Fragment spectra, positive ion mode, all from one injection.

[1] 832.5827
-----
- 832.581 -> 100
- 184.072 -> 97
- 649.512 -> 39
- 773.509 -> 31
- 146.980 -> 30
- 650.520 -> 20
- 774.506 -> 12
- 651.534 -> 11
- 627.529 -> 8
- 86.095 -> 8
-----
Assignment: Ion formula probably C46H84NNaO8P+. Class: Glycerophospholipids. Estimated probability 0.61. Elutes at 716 s.
Annotated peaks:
- 146.980 = C2H5NaO4P+
- 773.509 = C43H75NaO8P+
- 774.506 = C42H74NNaO8P+
- 832.581 = C46H84NNaO8P+ (precursor)

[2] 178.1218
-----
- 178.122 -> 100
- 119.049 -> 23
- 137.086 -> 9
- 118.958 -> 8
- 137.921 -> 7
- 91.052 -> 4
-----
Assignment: The ion is C11H16NO+. Elutes at 723 s.

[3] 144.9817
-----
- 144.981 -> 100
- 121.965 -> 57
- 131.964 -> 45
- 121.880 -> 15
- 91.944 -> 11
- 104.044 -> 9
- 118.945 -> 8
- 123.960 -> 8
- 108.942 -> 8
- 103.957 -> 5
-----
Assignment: Ion formula probably C2H7ClO3P+. This scan alone may not settle the call. Much of the strong signal is not assigned to this ion. Elutes at 726 s.

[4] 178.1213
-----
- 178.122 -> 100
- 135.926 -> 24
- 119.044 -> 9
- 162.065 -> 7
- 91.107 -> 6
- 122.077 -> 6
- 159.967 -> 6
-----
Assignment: Ion formula probably C11H16NO+. This scan alone may not settle the call. Elutes at 729 s.

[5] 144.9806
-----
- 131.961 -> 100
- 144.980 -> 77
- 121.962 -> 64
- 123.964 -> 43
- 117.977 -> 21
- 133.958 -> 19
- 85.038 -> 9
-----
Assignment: Likely inorganic or metal-containing ion. Estimated probability 0.80. Elutes at 727 s.

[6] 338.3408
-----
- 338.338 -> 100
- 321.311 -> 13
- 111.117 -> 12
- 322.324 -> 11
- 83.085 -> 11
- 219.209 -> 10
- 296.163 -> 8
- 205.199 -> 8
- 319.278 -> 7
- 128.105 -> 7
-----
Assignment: Ion formula probably C22H44NO+. Elutes at 717 s.

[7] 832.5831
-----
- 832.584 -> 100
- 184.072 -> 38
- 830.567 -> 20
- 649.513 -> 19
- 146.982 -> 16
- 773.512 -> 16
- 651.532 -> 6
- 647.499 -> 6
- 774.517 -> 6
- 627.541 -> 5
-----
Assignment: C48H83NO8P+; most likely C48H82NO8P as [M+H]+. No structure assigned. Class: Glycerophospholipids. This scan alone may not settle the call. Estimated probability 0.87. Elutes at 737 s.
Annotated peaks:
- 184.072 = C5H15NO4P+
- 773.512 = C45H74O8P+
- 832.584 = C48H83NO8P+ (precursor)

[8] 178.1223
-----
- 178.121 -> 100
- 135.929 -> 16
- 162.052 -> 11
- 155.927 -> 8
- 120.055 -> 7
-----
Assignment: Ion formula probably C11H16NO+. This scan alone may not settle the call. Elutes at 726 s.

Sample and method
Mass spectrometer: maXis
Sample: run type: blank
Data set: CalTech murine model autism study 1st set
